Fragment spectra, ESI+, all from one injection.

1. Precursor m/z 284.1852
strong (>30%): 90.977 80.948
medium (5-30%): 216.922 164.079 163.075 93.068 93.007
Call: Best ion formula, uncertain: C15H26NO4+. This ion alone may not settle the call. Much of the strong signal is not assigned to this ion. It comes off at 232 s.

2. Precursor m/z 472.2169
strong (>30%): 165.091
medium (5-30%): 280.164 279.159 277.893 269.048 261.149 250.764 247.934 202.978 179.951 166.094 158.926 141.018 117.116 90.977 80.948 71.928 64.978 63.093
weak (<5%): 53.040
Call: Best ion formula, uncertain: C22H34NO10+. A better scan would help confirm this. Confidence 0.71. It comes off at 197 s.
Peak assignments: 53.040 C4H5+ | 141.018 C6H5O4+ | 165.091 C10H13O2+ | 261.149 C16H21O3+ | 279.159 C16H23O4+

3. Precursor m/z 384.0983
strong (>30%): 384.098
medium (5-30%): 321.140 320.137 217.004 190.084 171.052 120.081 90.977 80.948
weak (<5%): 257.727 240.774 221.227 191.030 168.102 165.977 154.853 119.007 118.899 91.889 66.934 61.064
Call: Likely formula C17H19N3O4S ([M+Na]+, ion C17H19N3NaO4S+). A better scan would help confirm this. Confidence 0.71. It comes off at 197 s.
Peak assignments: 120.081 C8H10N+ | 168.102 C9H14NO2+ | 171.052 C8H8N2NaO+ | 190.084 C9H13NNaO2+ | 191.030 C6H6N3NaO3+• | 217.004 C8H6N2NaO2S+ | 320.137 C17H19N3NaO2+ (O2S lost) | 384.098 C17H19N3NaO4S+ (precursor)
Structure candidates for C17H19N3O4S [M+Na]+, most likely first: Omeprazole sulfone, COc1ccc2nc(S(=O)(=O)Cc3ncc(C)c(OC)c3C)[nH]c2c1 0.24 | other 0.76

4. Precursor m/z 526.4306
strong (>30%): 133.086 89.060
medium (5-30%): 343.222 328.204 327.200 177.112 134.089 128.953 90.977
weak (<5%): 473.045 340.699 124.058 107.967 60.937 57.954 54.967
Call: Likely formula C27H56O8 ([M+NH4]+, ion C27H60NO8+). A better scan would help confirm this. Confidence 0.86. It comes off at 368 s.
Structure candidates for C27H56O8 [M+NH4]+, most likely first: CCCCCCCCCCCCCOCCOCCOCCOCCOCCOCCOCCO 0.22 | CC(C)CCCCCCCCCCOCCOCCOCCOCCOCCOCCOCCO 0.06 | CCCCCCCCCCCC(C)OCCOCCOCCOCCOCCOCCOCCO (in silico) 0.03 | other 0.69

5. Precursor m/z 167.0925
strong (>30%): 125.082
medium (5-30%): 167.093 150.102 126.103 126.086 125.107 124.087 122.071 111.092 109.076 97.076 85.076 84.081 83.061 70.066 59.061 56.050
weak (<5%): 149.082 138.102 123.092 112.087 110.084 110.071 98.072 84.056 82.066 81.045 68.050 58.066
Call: Likely formula C7H10N4O ([M+H]+, ion C7H11N4O+). Likely class: Organonitrogen compounds. Confidence 0.89. It comes off at 450 s.
Peak assignments: 56.050 C3H6N+ | 59.061 C2H7N2+ | 68.050 C4H6N+ (C3H5N3O lost) | 70.066 C4H8N+ (C3H3N3O lost) | 81.045 C4H5N2+ (C3H6N2O lost) | 82.066 C5H8N+ (C2H3N3O lost) | 83.061 C4H7N2+ (C3H4N2O lost) | 84.081 C5H10N+ (C2HN3O lost) | 85.076 C4H9N2+ (C3H2N2O lost) | 97.076 C5H9N2+ (C2H2N2O lost) | 98.072 C4H8N3+ (C3H3NO lost) | 109.076 C6H9N2+ (CH2N2O lost) | 111.092 C6H11N2+ (CN2O lost) | 122.071 C6H8N3+ (CH3NO lost) | 124.087 C6H10N3+ (HNCO lost) | 125.082 C5H9N4+ (C2H2O lost) | 167.093 C7H11N4O+ (precursor)
Structure candidates for C7H10N4O [M+H]+, most likely first: CC(=O)Nc1nc(C)nc(C)n1 (in silico) 0.09 | CC(=O)Nc1nnc(C)c(C)n1 (in silico) 0.05 | N-(4-amino-2-methylpyrimidin-5-yl)acetamide, CC(=O)Nc1cnc(C)nc1N 0.04 | other 0.82

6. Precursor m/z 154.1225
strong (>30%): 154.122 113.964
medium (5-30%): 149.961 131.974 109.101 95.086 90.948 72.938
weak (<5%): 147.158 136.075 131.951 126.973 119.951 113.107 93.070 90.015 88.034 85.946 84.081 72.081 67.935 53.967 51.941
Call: Reads as inorganic or metal-containing ion. Confidence 0.80. It comes off at 187 s.

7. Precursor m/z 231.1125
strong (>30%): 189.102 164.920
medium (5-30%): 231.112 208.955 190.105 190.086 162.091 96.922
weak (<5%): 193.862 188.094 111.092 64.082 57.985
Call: Likely formula C13H14N2O2 ([M+H]+, ion C13H15N2O2+). Confidence 0.70. It comes off at 155 s.
Peak assignments: 111.092 C6H11N2+ | 162.091 C10H12NO+ (C3H3NO lost) | 189.102 C11H13N2O+ (C2H2O lost) | 190.086 C11H12NO2+ (C2H3N lost) | 231.112 C13H15N2O2+ (precursor)
Structure candidates for C13H14N2O2 [M+H]+, most likely first: COc1ccc2[nH]c3c(c2c1)CCN3C(C)=O 0.09 | 1-(7-methoxy-2-methyl-1,3-benzodiazepin-3-yl)ethanone, COc1ccc2c(c1)C=CN(C(C)=O)C(C)=N2 0.04 | other 0.87

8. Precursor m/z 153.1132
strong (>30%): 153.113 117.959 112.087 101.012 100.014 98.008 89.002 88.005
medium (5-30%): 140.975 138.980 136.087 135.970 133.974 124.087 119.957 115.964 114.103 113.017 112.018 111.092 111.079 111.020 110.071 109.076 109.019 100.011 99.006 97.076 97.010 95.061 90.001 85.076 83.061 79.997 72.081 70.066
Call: Best ion formula, uncertain: C7H13N4+. Much of the strong signal is not assigned to this ion. It comes off at 495 s.

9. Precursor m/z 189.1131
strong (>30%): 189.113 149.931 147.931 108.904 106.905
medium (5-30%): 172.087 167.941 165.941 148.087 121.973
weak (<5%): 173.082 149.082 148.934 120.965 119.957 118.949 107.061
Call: Best ion formula, uncertain: C10H13N4+. This ion alone may not settle the call. Much of the strong signal is not assigned to this ion. It comes off at 497 s.

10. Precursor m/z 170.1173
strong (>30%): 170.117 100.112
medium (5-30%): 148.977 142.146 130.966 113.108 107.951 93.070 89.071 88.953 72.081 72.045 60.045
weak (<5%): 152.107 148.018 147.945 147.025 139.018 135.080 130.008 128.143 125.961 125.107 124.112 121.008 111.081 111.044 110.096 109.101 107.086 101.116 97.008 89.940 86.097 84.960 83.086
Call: Best ion formula, uncertain: C9H16NO2+. It comes off at 44 s.

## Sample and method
Organism or sample type: Homo sapiens
Mass spectrometer: Q Exactive
Run details: material: blood plasma
Project: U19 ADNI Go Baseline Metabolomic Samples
